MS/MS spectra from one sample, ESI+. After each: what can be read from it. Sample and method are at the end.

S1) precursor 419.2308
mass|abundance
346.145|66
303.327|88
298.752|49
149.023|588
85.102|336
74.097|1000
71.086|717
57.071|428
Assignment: Fragments with one fitting formula: 85.102 C6H13+, 71.086 C5H11+. No formula scored well. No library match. Observed at 5.8 min.

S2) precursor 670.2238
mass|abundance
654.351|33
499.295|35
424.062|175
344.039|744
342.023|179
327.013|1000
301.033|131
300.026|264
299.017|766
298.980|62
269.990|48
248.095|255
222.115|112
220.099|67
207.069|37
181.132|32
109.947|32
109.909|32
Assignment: [M+H]+ of C32H40BrN5O6; a weak lead is CC(C)CC1C(=O)N2CCCC2C2(O)OC(NC(=O)C3C=C4c5cccc6[nH]c(Br)c(c56)CC4[N+](C)([O-])C3)(C(C)C)C(=O)N12 or something close to it. Likely class: Ergoline and derivatives. Estimated probability 0.51. Observed at 5.7 min.
Possible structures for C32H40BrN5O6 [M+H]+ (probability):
- CC(C)CC1C(=O)N2CCCC2C2(O)OC(NC(=O)C3(O)C=C4c5cccc6[nH]c(Br)c(c56)CC4N(C)C3)(C(C)C)C(=O)N12, p=29%
- CC(C)CC1C(=O)N2CCCC2C2(O)OC(NC(=O)C3C=C4c5cccc6[nH]c(Br)c(c56)CC4[N+](C)([O-])C3)(C(C)C)C(=O)N12, p=7%
- CCC(C)C1C(=O)N2CCCC2C2(O)OC(NC(=O)C3(O)C=C4c5cccc6[nH]c(Br)c(c56)CC4N(C)C3)(C(C)C)C(=O)N12 (in silico), p=4%
- something else, p=60%
Assigned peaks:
- m/z 222.115 C15H14N2+•
- m/z 248.095 C16H12N2O+•
- m/z 301.033 C13H7N3O6+•
- m/z 327.013 C16H12BrN2O+
- m/z 342.023 C16H13BrN3O+
- m/z 344.039 C16H15BrN3O+
- m/z 424.062 C16H19BrN5O4+

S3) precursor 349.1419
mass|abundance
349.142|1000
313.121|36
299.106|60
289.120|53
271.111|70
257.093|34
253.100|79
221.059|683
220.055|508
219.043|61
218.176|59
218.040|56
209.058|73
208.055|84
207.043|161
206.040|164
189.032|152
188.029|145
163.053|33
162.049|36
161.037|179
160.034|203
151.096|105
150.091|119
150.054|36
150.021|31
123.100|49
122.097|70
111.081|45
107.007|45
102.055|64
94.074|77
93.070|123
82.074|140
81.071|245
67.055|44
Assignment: Fragments with one fitting formula: 150.091 C9H12NO+, 122.097 C8H12N+, 111.081 C7H11O+, 102.055 C4H8NO2+, 93.070 C7H9+. No formula scored well. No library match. Observed at 5.8 min.

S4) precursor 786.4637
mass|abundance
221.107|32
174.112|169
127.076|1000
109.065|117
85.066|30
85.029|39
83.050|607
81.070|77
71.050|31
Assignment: Likely Turimycin H-5, COC1C(O)CC(=O)OC(C)CC=CC=CC(O)C(C)CC(CC=O)C1OC1OC(C)C(OC2CC(C)(O)C(OC(=O)CC(C)C)C(C)O2)C(N(C)C)C1O or a close isomer (C40H67NO14, [M+H]+). Estimated probability 0.90. Observed at 5.8 min.
Assigned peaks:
- m/z 81.070 C6H9+
- m/z 83.050 C5H7O+
- m/z 109.065 C7H9O+
- m/z 127.076 C7H11O2+
- m/z 174.112 C8H16NO3+

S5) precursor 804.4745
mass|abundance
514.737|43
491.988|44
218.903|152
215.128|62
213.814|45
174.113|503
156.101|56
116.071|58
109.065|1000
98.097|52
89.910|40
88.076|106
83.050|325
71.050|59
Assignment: Ion C40H70NO15+, likely [M+H]+ of C40H69NO15; structure open. Estimated probability 0.88. Observed at 5.8 min.
Assigned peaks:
- m/z 71.050 C4H7O+
- m/z 83.050 C5H7O+
- m/z 88.076 C4H10NO+
- m/z 98.097 C6H12N+
- m/z 109.065 C7H9O+
- m/z 116.071 C5H10NO2+
- m/z 156.101 C8H14NO2+
- m/z 174.113 C8H16NO3+
- m/z 215.128 C11H19O4+

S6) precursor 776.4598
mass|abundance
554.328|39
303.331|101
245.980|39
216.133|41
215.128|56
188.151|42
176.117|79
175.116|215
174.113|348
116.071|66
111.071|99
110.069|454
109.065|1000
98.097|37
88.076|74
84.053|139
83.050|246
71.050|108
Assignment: Fragments with one fitting formula: 174.113 C8H16NO3+, 109.065 C7H9O+, 88.076 C4H10NO+, 83.050 C5H7O+. No formula scored well. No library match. Observed at 5.9 min.

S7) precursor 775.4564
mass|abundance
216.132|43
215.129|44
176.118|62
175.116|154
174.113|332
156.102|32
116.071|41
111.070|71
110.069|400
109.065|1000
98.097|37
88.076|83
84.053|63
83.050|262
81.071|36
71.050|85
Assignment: Ion formula probably C38H67N2O14+. Estimated probability 0.67. Observed at 5.9 min.
Possible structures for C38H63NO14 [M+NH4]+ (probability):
- Leucomycin A7, CCC(=O)OC1C(C)OC(OC2C(C)OC(OC3C(CC=O)CC(C)C(O)C=CC=CCC(C)OC(=O)CC(O)C3OC)C(O)C2N(C)C)CC1(C)O, p=9%
- CCCC(=O)OC1C(C)OC(OC2C(C)OC(OC3C(CC=O)CC(C)C(O)C=CC=CCC(C)OC(=O)CC(O)C3O)C(O)C2N(C)C)CC1(C)O (in silico), p=4%
- something else, p=87%
Assigned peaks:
- m/z 71.050 C4H7O+
- m/z 83.050 C5H7O+
- m/z 88.076 C4H10NO+
- m/z 109.065 C7H9O+
- m/z 116.071 C5H10NO2+
- m/z 174.113 C8H16NO3+
- m/z 215.129 C11H19O4+

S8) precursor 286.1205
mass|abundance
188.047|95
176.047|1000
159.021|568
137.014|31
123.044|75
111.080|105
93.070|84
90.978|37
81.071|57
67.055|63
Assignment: Candidate ion formulas, none certain: C13H21NO4P+ (score 0.55, explains 77%); C14H21ClNO3+ (score 0.10, explains 77%). Assuming C13H21NO4P+: fragment formulas: 188.047 C7H11NO3P+, 176.047 C6H11NO3P+, 159.021 C6H8O3P+, 111.080 C7H11O+, 93.070 C7H9+, 81.071 C6H9+, 67.055 C5H7+. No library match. Observed at 5.9 min.

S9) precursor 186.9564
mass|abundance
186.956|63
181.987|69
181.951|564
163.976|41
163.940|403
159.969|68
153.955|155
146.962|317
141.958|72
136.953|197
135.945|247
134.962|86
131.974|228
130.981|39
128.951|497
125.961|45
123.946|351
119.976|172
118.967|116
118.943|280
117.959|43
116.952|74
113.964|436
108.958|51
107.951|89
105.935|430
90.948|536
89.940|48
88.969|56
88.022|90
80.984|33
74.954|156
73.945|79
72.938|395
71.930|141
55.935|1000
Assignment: Reads as inorganic or metal-containing ion. Estimated probability 0.80. Observed at 5.9 min.

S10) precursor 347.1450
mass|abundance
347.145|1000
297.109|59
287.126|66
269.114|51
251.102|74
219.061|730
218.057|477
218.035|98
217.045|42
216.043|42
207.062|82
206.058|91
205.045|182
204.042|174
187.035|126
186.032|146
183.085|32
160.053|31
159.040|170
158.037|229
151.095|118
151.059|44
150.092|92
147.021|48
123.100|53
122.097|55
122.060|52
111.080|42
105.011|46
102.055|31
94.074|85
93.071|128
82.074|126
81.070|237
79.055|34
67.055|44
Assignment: Ion formula probably C16H25ClNO5+. The selected precursor is its M+1 isotope peak. Observed at 5.8 min.

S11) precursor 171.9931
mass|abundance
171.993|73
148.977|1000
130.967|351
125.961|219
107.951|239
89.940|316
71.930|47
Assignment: Reads as inorganic or metal-containing ion. Estimated probability 0.80. Observed at 5.8 min.

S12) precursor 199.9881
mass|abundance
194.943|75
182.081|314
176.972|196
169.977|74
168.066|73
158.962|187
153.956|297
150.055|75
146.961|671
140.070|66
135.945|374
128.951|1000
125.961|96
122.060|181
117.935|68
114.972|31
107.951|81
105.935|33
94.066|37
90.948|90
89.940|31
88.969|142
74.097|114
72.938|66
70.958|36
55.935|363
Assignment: Reads as inorganic or metal-containing ion. Estimated probability 0.80. Observed at 5.8 min.

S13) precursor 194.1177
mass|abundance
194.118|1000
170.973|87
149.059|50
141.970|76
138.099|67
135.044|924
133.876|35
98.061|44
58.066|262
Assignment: [M]+ of C11H16NO2; best candidate, uncertain: (4-carboxyphenyl)methyl-trimethylazanium, C[N+](C)(C)Cc1ccc(C(=O)O)cc1. Estimated probability 0.56. Observed at 6.0 min.
Possible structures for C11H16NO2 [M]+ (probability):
- (4-carboxyphenyl)methyl-trimethylazanium, C[N+](C)(C)Cc1ccc(C(=O)O)cc1, p=56%
- (3-carboxyphenyl)methyl-trimethylazanium, C[N+](C)(C)Cc1cccc(C(=O)O)c1, p=6%
- something else, p=38%
Assigned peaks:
- m/z 58.066 C3H8N+
- m/z 98.061 C5H8NO+ (loss of C6H8O)
- m/z 135.044 C8H7O2+ (loss of C3H9N)
- m/z 149.059 C9H9O2+ (loss of C2H7N)
- m/z 194.118 C11H16NO2+ precursor

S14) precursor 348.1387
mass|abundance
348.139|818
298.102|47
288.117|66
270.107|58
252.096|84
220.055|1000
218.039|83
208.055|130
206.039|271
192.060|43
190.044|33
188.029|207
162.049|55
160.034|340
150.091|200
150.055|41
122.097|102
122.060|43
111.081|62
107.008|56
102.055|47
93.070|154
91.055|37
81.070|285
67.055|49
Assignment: Ion formula probably C16H25ClNO5+. The selected precursor is its M+2 isotope peak. Observed at 5.8 min.

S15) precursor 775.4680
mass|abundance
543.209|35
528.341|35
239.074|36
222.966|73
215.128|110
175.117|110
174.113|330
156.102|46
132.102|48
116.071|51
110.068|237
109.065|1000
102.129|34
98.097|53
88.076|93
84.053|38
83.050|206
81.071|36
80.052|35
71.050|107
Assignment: Ion formula probably C39H68NO14+. The selected precursor is its M+1 isotope peak. Estimated probability 0.56. Observed at 5.7 min.

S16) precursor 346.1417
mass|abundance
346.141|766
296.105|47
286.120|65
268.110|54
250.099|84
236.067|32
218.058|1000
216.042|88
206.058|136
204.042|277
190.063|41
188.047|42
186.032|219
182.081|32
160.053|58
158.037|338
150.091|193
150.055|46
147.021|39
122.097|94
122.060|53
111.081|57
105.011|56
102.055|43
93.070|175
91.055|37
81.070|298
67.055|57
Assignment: [M+H]+ of C16H24ClNO5; a weak lead is COC(=O)C1(C(O)C2C=CCCC2)NC(=O)C(CCCl)C1(C)O or something close to it. Likely class: Carboxylic acids and derivatives. Estimated probability 0.52. Observed at 5.8 min.
Possible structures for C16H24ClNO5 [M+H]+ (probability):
- COC(=O)C1(C(O)C2C=CCCC2)NC(=O)C(CCCl)C1(C)O, p=42%
- something else, p=58%
Assigned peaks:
- m/z 67.055 C5H7+
- m/z 81.070 C6H9+
- m/z 93.070 C7H9+
- m/z 102.055 C4H8NO2+
- m/z 105.011 C4H6ClO+
- m/z 111.081 C7H11O+
- m/z 122.060 C7H8NO+
- m/z 122.097 C8H12N+
- m/z 150.055 C8H8NO2+
- m/z 150.091 C9H12NO+
- m/z 158.037 C7H9ClNO+
- m/z 160.053 C7H11ClNO+
- m/z 186.032 C8H9ClNO2+
- m/z 188.047 C8H11ClNO2+
- m/z 190.063 C8H13ClNO2+
- m/z 204.042 C8H11ClNO3+
- m/z 206.058 C8H13ClNO3+
- m/z 216.042 C9H11ClNO3+
- m/z 218.058 C9H13ClNO3+
- m/z 250.099 C14H17ClNO+ (loss of C2H8O4)
- m/z 268.110 C14H19ClNO2+ (loss of C2H6O3)
- m/z 286.120 C14H21ClNO3+ (loss of C2H4O2)
- m/z 296.105 C15H19ClNO3+ (loss of CH6O2)
- m/z 346.141 C16H25ClNO5+ precursor

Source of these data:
MS platform: Q Exactive HF
Preparation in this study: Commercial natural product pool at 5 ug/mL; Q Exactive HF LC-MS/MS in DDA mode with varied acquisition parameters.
Method: DDA, monoisotopic selection off
Dose: 5 ug/mL
Material: commercial natural products pool
Title: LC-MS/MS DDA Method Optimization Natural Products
